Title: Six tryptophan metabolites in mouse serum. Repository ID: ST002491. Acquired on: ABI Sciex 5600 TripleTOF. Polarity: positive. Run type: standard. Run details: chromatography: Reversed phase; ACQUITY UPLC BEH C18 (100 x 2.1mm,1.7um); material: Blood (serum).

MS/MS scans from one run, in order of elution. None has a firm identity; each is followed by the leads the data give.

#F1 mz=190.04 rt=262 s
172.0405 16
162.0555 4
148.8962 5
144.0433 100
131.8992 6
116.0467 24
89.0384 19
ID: Likely inorganic or metal-containing ion. This scan alone may not settle the call. (p = 0.78)

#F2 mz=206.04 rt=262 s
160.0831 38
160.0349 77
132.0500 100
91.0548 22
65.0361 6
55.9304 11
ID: Likely inorganic or metal-containing ion. This scan alone may not settle the call. (p = 0.78)

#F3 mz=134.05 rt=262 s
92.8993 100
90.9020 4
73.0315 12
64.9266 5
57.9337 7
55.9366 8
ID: Likely inorganic or metal-containing ion. This scan alone may not settle the call. (p = 0.78)

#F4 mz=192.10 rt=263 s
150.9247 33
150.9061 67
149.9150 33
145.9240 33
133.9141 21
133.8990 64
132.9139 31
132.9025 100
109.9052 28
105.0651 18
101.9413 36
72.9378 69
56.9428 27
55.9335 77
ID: Likely inorganic or metal-containing ion. (p = 0.80)

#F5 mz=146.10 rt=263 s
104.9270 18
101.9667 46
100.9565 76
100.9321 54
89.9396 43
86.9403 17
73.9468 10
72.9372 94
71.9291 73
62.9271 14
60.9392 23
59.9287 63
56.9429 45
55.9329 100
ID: Likely inorganic or metal-containing ion. (p = 0.80)

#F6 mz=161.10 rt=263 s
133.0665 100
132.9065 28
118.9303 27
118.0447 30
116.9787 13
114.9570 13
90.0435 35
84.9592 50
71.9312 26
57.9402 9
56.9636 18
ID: Likely inorganic or metal-containing ion. This scan alone may not settle the call. (p = 0.78)

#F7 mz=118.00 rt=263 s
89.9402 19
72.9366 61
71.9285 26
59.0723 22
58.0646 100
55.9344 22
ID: Likely inorganic or metal-containing ion. (p = 0.80)

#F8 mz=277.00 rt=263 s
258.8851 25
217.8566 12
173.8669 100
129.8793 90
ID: Likely inorganic or metal-containing ion. This scan alone may not settle the call. (p = 0.78)

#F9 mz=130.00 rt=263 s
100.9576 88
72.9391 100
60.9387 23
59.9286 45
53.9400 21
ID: Likely inorganic or metal-containing ion. This scan alone may not settle the call. (p = 0.78)

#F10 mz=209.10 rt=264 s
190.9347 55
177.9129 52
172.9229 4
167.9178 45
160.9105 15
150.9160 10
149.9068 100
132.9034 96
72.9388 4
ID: Likely inorganic or metal-containing ion. (p = 0.80)

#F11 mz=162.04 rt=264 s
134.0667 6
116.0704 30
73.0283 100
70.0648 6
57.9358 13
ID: No formula scored well. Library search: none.

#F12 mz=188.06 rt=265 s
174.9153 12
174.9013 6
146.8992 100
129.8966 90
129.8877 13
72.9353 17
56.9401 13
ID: Likely inorganic or metal-containing ion. (p = 0.80)

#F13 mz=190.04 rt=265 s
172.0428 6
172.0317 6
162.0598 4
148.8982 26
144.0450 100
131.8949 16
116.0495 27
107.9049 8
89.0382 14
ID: Likely inorganic or metal-containing ion. This scan alone may not settle the call. (p = 0.78)

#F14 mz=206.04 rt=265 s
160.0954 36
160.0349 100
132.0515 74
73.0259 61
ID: Likely inorganic or metal-containing ion. This scan alone may not settle the call. (p = 0.78)

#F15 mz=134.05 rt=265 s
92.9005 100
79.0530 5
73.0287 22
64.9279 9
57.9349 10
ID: Likely inorganic or metal-containing ion. This scan alone may not settle the call. (p = 0.78)
